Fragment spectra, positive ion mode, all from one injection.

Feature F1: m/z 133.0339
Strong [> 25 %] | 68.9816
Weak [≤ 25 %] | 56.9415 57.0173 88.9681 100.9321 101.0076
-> Reads as magnesium adduct ion (MgC3H9O4+). Confidence 0.74. RT 4.4 min.

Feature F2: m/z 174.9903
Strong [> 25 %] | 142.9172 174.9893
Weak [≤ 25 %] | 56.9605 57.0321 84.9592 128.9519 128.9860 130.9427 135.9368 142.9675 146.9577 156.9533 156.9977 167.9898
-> Reads as inorganic or metal-containing ion. Confidence 0.65. RT 4.4 min.

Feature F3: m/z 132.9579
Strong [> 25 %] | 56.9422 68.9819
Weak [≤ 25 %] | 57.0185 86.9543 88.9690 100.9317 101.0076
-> Reads as inorganic or metal-containing ion. Confidence 0.80. RT 4.3 min.

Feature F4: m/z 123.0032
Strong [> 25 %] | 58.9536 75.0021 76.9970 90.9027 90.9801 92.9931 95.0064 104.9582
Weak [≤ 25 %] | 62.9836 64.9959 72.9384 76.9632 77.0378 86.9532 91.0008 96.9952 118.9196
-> Mass differences fit CH2O to 92.9931, CH2O2 to 76.9970. No confident formula. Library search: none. RT 4.6 min.

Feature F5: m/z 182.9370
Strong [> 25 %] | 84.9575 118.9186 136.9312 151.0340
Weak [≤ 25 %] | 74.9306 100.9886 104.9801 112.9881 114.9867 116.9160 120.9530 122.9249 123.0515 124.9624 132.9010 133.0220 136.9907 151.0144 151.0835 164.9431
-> Ion formula probably C5H2ClNaO2P+. Some main peaks are unassigned, so the spectrum may be mixed. RT 4.3 min.

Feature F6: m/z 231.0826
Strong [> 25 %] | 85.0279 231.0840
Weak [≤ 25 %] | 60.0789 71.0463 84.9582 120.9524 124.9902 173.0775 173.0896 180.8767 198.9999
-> No confident formula. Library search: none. RT 4.3 min.

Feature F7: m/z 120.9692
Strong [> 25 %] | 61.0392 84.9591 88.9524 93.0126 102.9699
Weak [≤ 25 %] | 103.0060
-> Reads as inorganic or metal-containing ion. Confidence 0.80. RT 4.6 min.

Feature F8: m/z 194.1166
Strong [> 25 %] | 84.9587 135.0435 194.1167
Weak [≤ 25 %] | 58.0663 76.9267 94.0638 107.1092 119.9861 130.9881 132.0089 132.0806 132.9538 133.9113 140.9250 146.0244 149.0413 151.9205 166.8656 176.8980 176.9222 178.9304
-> Likely formula C11H15NO2 ([M+H]+, ion C11H16NO2+). RT 4.5 min.

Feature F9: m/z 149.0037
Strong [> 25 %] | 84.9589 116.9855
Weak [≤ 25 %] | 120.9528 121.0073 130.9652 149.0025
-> Reads as inorganic or metal-containing ion. Confidence 0.80. RT 4.5 min.

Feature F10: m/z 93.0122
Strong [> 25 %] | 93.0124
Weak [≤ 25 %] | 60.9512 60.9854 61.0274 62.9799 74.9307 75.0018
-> Mass differences fit H2O to 75.0018, CH4O to 60.9854. No confident formula. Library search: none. RT 4.5 min.

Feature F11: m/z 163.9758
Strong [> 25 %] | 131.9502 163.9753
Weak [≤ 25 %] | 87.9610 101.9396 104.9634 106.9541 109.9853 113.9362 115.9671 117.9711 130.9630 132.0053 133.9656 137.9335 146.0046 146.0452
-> Reads as inorganic or metal-containing ion. Confidence 0.65. RT 4.4 min.

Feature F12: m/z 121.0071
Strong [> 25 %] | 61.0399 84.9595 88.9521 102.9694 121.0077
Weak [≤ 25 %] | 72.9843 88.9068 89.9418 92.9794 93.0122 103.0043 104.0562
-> Reads as inorganic or metal-containing ion. Confidence 0.80. RT 4.3 min.

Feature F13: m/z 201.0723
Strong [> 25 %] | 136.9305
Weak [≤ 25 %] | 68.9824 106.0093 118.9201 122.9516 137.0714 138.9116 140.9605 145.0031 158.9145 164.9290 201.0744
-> Reads as inorganic or metal-containing ion. Confidence 0.80. RT 4.5 min.

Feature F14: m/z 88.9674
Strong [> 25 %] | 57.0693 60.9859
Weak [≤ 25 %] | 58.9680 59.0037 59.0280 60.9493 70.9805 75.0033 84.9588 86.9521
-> Reads as inorganic or metal-containing ion. Confidence 0.80. RT 4.5 min.

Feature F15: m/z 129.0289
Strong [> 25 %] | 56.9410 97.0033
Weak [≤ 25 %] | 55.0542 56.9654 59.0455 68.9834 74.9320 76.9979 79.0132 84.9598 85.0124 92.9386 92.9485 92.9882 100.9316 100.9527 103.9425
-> Mass differences fit CH4O to 97.0033. No confident formula. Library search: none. RT 4.5 min.

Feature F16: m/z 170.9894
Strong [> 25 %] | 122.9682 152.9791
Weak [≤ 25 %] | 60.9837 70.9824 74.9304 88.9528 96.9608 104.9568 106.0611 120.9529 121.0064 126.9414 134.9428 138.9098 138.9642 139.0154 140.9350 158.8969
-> Reads as inorganic or metal-containing ion. Confidence 0.80. RT 4.4 min.

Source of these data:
Sample origin: Mus musculus
Acquired on: 6545 Q-TOF LC/MS
Material: bronchoalveolar lavage fluid
Treatment: IL-4 engineered extracellular vesicles
Latitude and longitude as deposited: 40.00 N, 83.02 W
Extract: chloroform-methanol-water (1:3:1)
Health: ARDS (acute respiratory distress syndrome)
Title: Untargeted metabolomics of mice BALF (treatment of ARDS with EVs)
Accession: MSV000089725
